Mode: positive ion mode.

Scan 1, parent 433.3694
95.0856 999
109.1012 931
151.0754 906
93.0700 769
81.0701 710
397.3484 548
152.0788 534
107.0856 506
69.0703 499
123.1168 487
Ion C28H49O3+, likely [M+H]+ of C28H48O3; structure open. Likely class: Steroids and steroid derivatives. This scan alone may not settle the call. RT = 5.6 min.
Peak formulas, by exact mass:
- 69.0703: C5H9+
- 81.0701: C6H9+
- 93.0700: C7H9+
- 95.0856: C7H11+
- 107.0856: C8H11+
- 109.1012: C8H13+
- 123.1168: C9H15+
- 151.0754: C9H11O2+
- 397.3484: C28H45O+ (loss of 2 H2O)

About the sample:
Species: Rattus norvegicus
MS platform: Q Exactive
Study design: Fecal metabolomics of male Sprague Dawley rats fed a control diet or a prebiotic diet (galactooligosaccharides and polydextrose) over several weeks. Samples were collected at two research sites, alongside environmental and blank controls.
Sample metadata: material: feces
Data set: ONR RatStudy
Keywords: Sleep Deprivation
Accession: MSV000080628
